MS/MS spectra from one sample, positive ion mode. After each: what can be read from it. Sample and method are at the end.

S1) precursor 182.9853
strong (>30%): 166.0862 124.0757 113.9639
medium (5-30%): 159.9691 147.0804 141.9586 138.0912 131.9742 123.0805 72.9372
Probably not a sample metabolite as such: iron adduct ion, FeC5H7N2O2+. This scan alone may not settle the call. Confidence 0.92. tR 3.0 min.

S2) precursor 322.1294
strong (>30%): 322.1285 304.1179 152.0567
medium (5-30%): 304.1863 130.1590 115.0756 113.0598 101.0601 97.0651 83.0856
Tentative composition C16H20NO6+. Confidence 0.83. tR 3.1 min.
Peak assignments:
- 83.0856 = C6H11+
- 97.0651 = C6H9O+
- 101.0601 = C5H9O2+
- 113.0598 = C6H9O2+
- 115.0756 = C6H11O2+
- 304.1179 = C16H18NO5+ (H2O lost)
- 322.1285 = C16H20NO6+ (precursor)

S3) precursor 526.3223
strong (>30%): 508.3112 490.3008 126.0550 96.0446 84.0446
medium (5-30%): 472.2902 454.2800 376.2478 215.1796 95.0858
Tentative composition C24H48NO11+. Confidence 0.65. tR 3.0 min.
Peak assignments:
- 84.0446 = C4H6NO+
- 95.0858 = C7H11+
- 96.0446 = C5H6NO+
- 126.0550 = C6H8NO2+
- 215.1796 = C16H23+
- 376.2478 = C22H34NO4+ (C2H14O7 lost)
- 454.2800 = C24H40NO7+ (H8O4 lost)
- 472.2902 = C24H42NO8+ (3 H2O lost)
- 490.3008 = C24H44NO9+ (2 H2O lost)
- 508.3112 = C24H46NO10+ (H2O lost)

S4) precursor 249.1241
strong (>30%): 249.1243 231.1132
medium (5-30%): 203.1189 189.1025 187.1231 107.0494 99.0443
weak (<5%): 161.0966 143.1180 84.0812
The ion is C13H17N2O3+. This scan alone may not settle the call. Confidence 0.96. tR 2.8 min.
Peak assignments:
- 99.0443 = C5H7O2+ (C8H10N2O lost)
- 107.0494 = C7H7O+ (C6H10N2O2 lost)
- 187.1231 = C12H15N2+ (CH2O3 lost)
- 189.1025 = C11H13N2O+ (C2H4O2 lost)
- 203.1189 = C12H15N2O+ (CH2O2 lost)
- 231.1132 = C13H15N2O2+ (H2O lost)
- 249.1243 = C13H17N2O3+ (precursor)

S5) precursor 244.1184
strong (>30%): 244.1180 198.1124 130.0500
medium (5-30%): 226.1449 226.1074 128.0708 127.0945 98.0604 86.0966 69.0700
Likely formula C11H17NO5 ([M+H]+, ion C11H18NO5+). This scan alone may not settle the call. Confidence 0.73. tR 2.7 min.
Structure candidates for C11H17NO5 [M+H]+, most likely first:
- CC(C)CC(C(=O)O)N1CC(C(=O)O)CC1=O: 0.30
- CCC(C)C(C(=O)O)N1CC(C(=O)O)CC1=O: 0.04
- none of these: 0.66
Peak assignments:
- 69.0700 = C5H9+ (C6H9NO5 lost)
- 86.0966 = C5H12N+ (C6H6O5 lost)
- 98.0604 = C5H8NO+ (C6H10O4 lost)
- 128.0708 = C6H10NO2+ (C5H8O3 lost)
- 130.0500 = C5H8NO3+ (C6H10O2 lost)
- 198.1124 = C10H16NO3+ (CH2O2 lost)
- 226.1074 = C11H16NO4+ (H2O lost)
- 244.1180 = C11H18NO5+ (precursor)

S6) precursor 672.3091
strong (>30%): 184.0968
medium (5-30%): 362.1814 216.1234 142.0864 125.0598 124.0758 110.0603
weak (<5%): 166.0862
Likely formula C28H49NO17 ([M+H]+, ion C28H50NO17+). Confidence 0.87. tR 2.6 min.
Peak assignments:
- 110.0603 = C6H8NO+
- 124.0758 = C7H10NO+
- 125.0598 = C7H9O2+
- 142.0864 = C7H12NO2+
- 184.0968 = C9H14NO3+
- 216.1234 = C10H18NO4+
- 362.1814 = C16H28NO8+

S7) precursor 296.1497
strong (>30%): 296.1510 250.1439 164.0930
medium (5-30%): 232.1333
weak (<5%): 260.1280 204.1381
Tentative composition C15H22NO5+. This spectrum alone may not be enough to confirm it. tR 2.7 min.

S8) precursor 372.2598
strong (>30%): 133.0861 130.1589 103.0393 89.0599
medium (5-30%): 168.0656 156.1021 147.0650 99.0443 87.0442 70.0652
Tentative composition C16H38NO8+. This scan alone may not settle the call. Confidence 0.81. tR 3.1 min.
Peak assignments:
- 87.0442 = C4H7O2+
- 89.0599 = C4H9O2+
- 99.0443 = C5H7O2+
- 103.0393 = C4H7O3+
- 133.0861 = C6H13O3+
- 147.0650 = C6H11O4+
- 156.1021 = C8H14NO2+
- 168.0656 = C8H10NO3+

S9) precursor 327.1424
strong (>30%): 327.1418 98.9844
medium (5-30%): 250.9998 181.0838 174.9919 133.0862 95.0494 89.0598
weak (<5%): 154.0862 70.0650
Tentative composition C14H24NaO7+. Confidence 0.65. tR 3.0 min.
Peak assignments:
- 89.0598 = C4H9O2+
- 95.0494 = C6H7O+
- 133.0862 = C6H13O3+ (C8H11NaO4 lost)
- 181.0838 = C8H14NaO3+ (C6H10O4 lost)
- 327.1418 = C14H24NaO7+ (precursor)

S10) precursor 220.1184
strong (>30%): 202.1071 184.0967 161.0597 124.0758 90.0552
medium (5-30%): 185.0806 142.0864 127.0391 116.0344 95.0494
Likely pantothenic acid, CC(C)(CO)C(O)C(=O)NCCC(=O)O (C9H17NO5, [M+H]+). Confidence 0.77. tR 2.5 min.
Structure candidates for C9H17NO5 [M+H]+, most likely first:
- pantothenic acid, CC(C)(CO)C(O)C(=O)NCCC(=O)O: 0.77
- CC(C)(CO)C(O)C(=O)OCCC(N)=O: 0.04
- none of these: 0.19
Peak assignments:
- 90.0552 = C3H8NO2+ (C6H10O3 lost)
- 95.0494 = C6H7O+ (C3H11NO4 lost)
- 116.0344 = C4H6NO3+ from *C(=O)NCCC(=O)O
- 124.0758 = C7H10NO+ (C2H8O4 lost)
- 127.0391 = C6H7O3+ (C3H11NO2 lost)
- 142.0864 = C7H12NO2+ (C2H6O3 lost)
- 184.0967 = C9H14NO3+ (2 H2O lost)
- 185.0806 = C9H13O4+ (H2O + NH3 lost)
- 202.1071 = C9H16NO4+ (H2O lost)

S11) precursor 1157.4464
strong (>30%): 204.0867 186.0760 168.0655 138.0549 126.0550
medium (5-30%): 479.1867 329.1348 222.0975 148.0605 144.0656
Low-mass fragments fit 168.0655 C8H10NO3+, 144.0656 C6H10NO3+, 138.0549 C7H8NO2+, 126.0550 C6H8NO2+. Formula: undetermined. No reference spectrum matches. tR 2.7 min.

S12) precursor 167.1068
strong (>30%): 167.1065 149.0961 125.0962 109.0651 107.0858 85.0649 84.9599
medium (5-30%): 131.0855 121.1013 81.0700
Likely formula C10H14O2 ([M+H]+, ion C10H15O2+). Confidence 0.83. tR 2.9 min.
Peak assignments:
- 81.0700 = C6H9+ (C4H6O2 lost)
- 85.0649 = C5H9O+ (C5H6O lost)
- 107.0858 = C8H11+ (C2H4O2 lost)
- 109.0651 = C7H9O+ (C3H6O lost)
- 121.1013 = C9H13+ (CH2O2 lost)
- 125.0962 = C8H13O+ (C2H2O lost)
- 131.0855 = C10H11+ (2 H2O lost)
- 149.0961 = C10H13O+ (H2O lost)
- 167.1065 = C10H15O2+ (precursor)

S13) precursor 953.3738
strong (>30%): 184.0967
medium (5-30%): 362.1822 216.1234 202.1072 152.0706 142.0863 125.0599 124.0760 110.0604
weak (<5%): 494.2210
Low-mass fragments fit 152.0706 C8H10NO2+, 142.0863 C7H12NO2+, 125.0599 C7H9O2+, 124.0760 C7H10NO+, 110.0604 C6H8NO+. Formula: undetermined. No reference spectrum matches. tR 2.8 min.

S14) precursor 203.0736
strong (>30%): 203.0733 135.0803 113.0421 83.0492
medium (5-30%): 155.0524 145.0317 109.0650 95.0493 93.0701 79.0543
Candidate ion formulas, none certain: C9H15O3S+, score 0.87. If C9H15O3S+: main product ions: 155.0524 C8H11OS+, 145.0317 C6H9O2S+, 135.0803 C9H11O+, 113.0421 C6H9S+, 109.0650 C7H9O+, 95.0493 C6H7O+, 93.0701 C7H9+, 83.0492 C5H7O+, 79.0543 C6H7+. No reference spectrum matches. tR 2.7 min.

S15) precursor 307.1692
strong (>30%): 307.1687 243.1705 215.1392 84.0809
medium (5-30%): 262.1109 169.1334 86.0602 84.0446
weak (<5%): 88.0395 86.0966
Candidate ion formulas, none certain: C13H27N2O4S+, score 0.84. If right, neutral C13H26N2O4S, [M+H]+. If C13H27N2O4S+: main product ions: 262.1109 C11H20NO4S+, 243.1705 C12H23N2O3+, 215.1392 C10H19N2O3+, 169.1334 C9H17N2O+, 88.0395 C3H6NO2+, 86.0966 C5H12N+, 86.0602 C4H8NO+, 84.0809 C5H10N+, 84.0446 C4H6NO+. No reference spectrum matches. tR 2.7 min.

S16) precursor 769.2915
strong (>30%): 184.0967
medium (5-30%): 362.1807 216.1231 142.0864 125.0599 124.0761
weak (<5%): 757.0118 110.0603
Low-mass fragments fit 142.0864 C7H12NO2+, 125.0599 C7H9O2+, 124.0761 C7H10NO+. Formula: undetermined. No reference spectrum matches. tR 2.7 min.

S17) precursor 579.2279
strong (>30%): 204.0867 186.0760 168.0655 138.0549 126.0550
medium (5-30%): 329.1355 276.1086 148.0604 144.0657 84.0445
Low-mass fragments fit 144.0657 C6H10NO3+, 138.0549 C7H8NO2+, 126.0550 C6H8NO2+, 84.0445 C4H6NO+. Formula: undetermined. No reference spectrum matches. tR 2.7 min.

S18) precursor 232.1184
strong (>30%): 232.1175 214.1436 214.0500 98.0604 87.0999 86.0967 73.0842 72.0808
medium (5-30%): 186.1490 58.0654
The ion is C10H18NO5+. Confidence 0.91. tR 2.6 min.
Peak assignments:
- 58.0654 = C3H8N+ (C7H10O5 lost)
- 72.0808 = C4H10N+ (C6H8O5 lost)
- 86.0967 = C5H12N+ (C5H6O5 lost)
- 98.0604 = C5H8NO+ (C5H10O4 lost)
- 232.1175 = C10H18NO5+ (precursor)

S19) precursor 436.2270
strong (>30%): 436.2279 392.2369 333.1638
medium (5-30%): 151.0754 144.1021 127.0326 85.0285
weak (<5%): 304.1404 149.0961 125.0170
Precursor loses CO2 to 392.2369. Candidate ion formulas, none certain: C22H34N3O4S+, score 0.50. If right, neutral C22H33N3O4S, [M+H]+. If C22H34N3O4S+: assigned ions: 392.2369 C21H34N3O2S+, 333.1638 C18H25N2O2S+, 151.0754 C9H11O2+, 149.0961 C10H13O+, 144.1021 C7H14NO2+, 127.0326 C5H7N2S+, 125.0170 C5H5N2S+, 85.0285 C4H5O2+. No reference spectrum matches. tR 2.6 min.

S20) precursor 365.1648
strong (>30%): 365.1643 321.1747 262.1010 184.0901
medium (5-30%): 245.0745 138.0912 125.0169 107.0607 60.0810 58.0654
Precursor loses CO2 to 321.1747. Low-mass fragments fit 138.0912 C8H12NO+, 107.0607 C6H7N2+, 60.0810 C3H10N+, 58.0654 C3H8N+. Candidate ion formulas, none certain: C17H25N4O3S+, score 0.26. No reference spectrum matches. tR 2.9 min.

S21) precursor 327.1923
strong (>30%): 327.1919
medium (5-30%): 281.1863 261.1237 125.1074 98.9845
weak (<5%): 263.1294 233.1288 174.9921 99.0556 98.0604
Tentative composition C16H27N2O5+. This spectrum alone may not be enough to confirm it. Confidence 0.65. tR 2.6 min.
Peak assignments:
- 98.0604 = C5H8NO+
- 99.0556 = C4H7N2O+
- 125.1074 = C7H13N2+
- 233.1288 = C13H17N2O2+ (C3H10O3 lost)
- 261.1237 = C14H17N2O3+ (C2H10O2 lost)
- 281.1863 = C15H25N2O3+ (CH2O2 lost)
- 327.1919 = C16H27N2O5+ (precursor)

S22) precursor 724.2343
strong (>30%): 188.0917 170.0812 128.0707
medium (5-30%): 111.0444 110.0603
Low-mass fragments fit 170.0812 C8H12NO3+, 128.0707 C6H10NO2+, 111.0444 C6H7O2+, 110.0603 C6H8NO+. Candidate ion formulas, none certain: C47H34NO7+, score 0.17; C26H46NO20S+, score 0.09. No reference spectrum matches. tR 2.5 min.

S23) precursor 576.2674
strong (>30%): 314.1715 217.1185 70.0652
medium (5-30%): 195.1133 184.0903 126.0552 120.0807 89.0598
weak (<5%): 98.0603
Tentative composition C27H38N5O9+. Confidence 0.51. tR 2.9 min.
Peak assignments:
- 70.0652 = C4H8N+
- 89.0598 = C4H9O2+
- 98.0603 = C5H8NO+
- 120.0807 = C8H10N+
- 126.0552 = C6H8NO2+
- 195.1133 = C10H15N2O2+
- 217.1185 = C9H17N2O4+
- 314.1715 = C14H24N3O5+

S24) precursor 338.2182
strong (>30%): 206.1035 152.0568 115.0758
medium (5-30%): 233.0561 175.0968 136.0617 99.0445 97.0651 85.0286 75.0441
The ion is C15H32NO7+. This scan alone may not settle the call. tR 2.6 min.

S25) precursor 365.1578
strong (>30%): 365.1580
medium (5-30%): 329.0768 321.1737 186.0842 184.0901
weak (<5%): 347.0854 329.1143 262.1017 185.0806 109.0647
Tentative composition C15H21N6O5+. This spectrum alone may not be enough to confirm it. Confidence 0.56. tR 3.1 min.
Peak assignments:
- 109.0647 = C7H9O+
- 185.0806 = C9H13O4+ (C6H8N6O lost)
- 262.1017 = C7H14N6O5+•
- 365.1580 = C15H21N6O5+ (precursor)

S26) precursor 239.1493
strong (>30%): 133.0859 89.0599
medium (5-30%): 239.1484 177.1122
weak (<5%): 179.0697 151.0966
Likely pentaethylene glycol, OCCOCCOCCOCCOCCO (C10H22O6, [M+H]+). Likely class: Organooxygen compounds. Confidence 0.83. tR 2.8 min.
Structure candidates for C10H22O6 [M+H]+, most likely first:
- pentaethylene glycol, OCCOCCOCCOCCOCCO: 0.83
- none of these: 0.17
Peak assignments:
- 89.0599 = C4H9O2+ from *CCOCCO
- 133.0859 = C6H13O3+ from *CCOCCOCCO
- 177.1122 = C8H17O4+ from *CCOCCOCCOCCO
- 239.1484 = C10H23O6+ (precursor)

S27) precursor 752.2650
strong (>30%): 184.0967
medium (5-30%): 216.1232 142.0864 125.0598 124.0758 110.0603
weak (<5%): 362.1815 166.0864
Low-mass fragments fit 142.0864 C7H12NO2+, 125.0598 C7H9O2+, 124.0758 C7H10NO+, 110.0603 C6H8NO+. Candidate ion formulas, none certain: C31H46NO20+, score 0.13. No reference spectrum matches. tR 2.6 min.

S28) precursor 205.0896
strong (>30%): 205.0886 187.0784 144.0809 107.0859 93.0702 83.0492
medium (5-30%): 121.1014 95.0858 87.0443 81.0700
Likely formula C9H16O3S ([M+H]+, ion C9H17O3S+). Confidence 0.82. tR 2.8 min.
Peak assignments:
- 81.0700 = C6H9+ (C3H8O3S lost)
- 83.0492 = C5H7O+ (C4H10O2S lost)
- 87.0443 = C4H7O2+ (C5H10OS lost)
- 93.0702 = C7H9+ (C2H8O3S lost)
- 95.0858 = C7H11+ (C2H6O3S lost)
- 107.0859 = C8H11+ (CH6O3S lost)
- 121.1014 = C9H13+ (H4O3S lost)
- 187.0784 = C9H15O2S+ (H2O lost)
- 205.0886 = C9H17O3S+ (precursor)

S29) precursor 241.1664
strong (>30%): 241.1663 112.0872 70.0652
Likely formula C11H20N4O2 ([M+H]+, ion C11H21N4O2+). Confidence 0.79. tR 2.5 min.
Peak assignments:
- 70.0652 = C4H8N+ (C7H13N3O2 lost)
- 112.0872 = C5H10N3+ (C6H11NO2 lost)
- 241.1663 = C11H21N4O2+ (precursor)

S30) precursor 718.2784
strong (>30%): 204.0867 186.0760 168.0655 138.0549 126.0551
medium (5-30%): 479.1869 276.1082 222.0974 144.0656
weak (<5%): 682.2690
Likely formula C28H47NO20 ([M+H]+, ion C28H48NO20+). Confidence 0.89. tR 2.6 min.
Peak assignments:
- 126.0551 = C6H8NO2+
- 138.0549 = C7H8NO2+
- 144.0656 = C6H10NO3+
- 168.0655 = C8H10NO3+
- 186.0760 = C8H12NO4+
- 204.0867 = C8H14NO5+
- 222.0974 = C8H16NO6+
- 276.1082 = C11H18NO7+

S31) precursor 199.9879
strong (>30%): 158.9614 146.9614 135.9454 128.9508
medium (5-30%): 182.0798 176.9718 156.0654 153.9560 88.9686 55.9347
Reads as inorganic or metal-containing ion. Confidence 0.80. tR 2.5 min.

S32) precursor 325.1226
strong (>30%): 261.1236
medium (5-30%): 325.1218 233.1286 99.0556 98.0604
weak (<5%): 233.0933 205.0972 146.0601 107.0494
Likely formula C15H20N2O4S ([M+H]+, ion C15H21N2O4S+). Likely class: Carboxylic acids and derivatives. Confidence 0.78. tR 2.6 min.
Peak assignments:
- 98.0604 = C5H8NO+
- 99.0556 = C4H7N2O+
- 205.0972 = C11H13N2O2+ (C4H8O2S lost)
- 233.1286 = C13H17N2O2+ (C2H4O2S lost)
- 261.1236 = C14H17N2O3+ (CH4OS lost)
- 325.1218 = C15H21N2O4S+ (precursor)

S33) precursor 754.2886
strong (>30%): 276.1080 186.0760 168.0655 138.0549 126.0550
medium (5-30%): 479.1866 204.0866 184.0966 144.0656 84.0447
Tentatively CC(=O)NC1C(OC2C(CO)OC(O)C(NC(C)=O)C2OC(C)C(=O)O)OC(CO)C(OC2OC(CO)C(O)C(OC(C)C(=O)O)C2NC(C)=O)C1O or a related isomer (C30H49N3O20, [M+H-H2O]+). Confidence 0.52. tR 2.6 min.
Structure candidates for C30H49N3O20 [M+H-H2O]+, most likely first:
- CC(=O)NC1C(OC2C(CO)OC(O)C(NC(C)=O)C2OC(C)C(=O)O)OC(CO)C(OC2OC(CO)C(O)C(OC(C)C(=O)O)C2NC(C)=O)C1O: 0.23
- none of these: 0.77
Peak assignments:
- 84.0447 = C4H6NO+
- 126.0550 = C6H8NO2+
- 138.0549 = C7H8NO2+
- 144.0656 = C6H10NO3+
- 168.0655 = C8H10NO3+
- 184.0966 = C9H14NO3+
- 186.0760 = C8H12NO4+
- 204.0866 = C8H14NO5+
- 276.1080 = C11H18NO7+
- 479.1866 = C19H31N2O12+

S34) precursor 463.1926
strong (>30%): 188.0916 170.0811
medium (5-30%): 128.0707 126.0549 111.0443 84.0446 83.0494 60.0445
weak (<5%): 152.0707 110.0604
Tentative composition C19H31N2O11+. Confidence 0.89. tR 2.6 min.
Peak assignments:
- 60.0445 = C2H6NO+
- 83.0494 = C5H7O+
- 84.0446 = C4H6NO+
- 110.0604 = C6H8NO+
- 111.0443 = C6H7O2+
- 126.0549 = C6H8NO2+
- 128.0707 = C6H10NO2+
- 152.0707 = C8H10NO2+
- 170.0811 = C8H12NO3+
- 188.0916 = C8H14NO4+

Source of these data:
Source given for the study: Cyanobacteria
Acquired on: Q Exactive
Preparation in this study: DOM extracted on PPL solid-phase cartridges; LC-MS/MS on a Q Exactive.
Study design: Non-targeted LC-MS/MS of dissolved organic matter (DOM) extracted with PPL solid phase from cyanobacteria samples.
Extract: PPL solid phase extraction
Material: dissolved organic matter PPL extract
Title: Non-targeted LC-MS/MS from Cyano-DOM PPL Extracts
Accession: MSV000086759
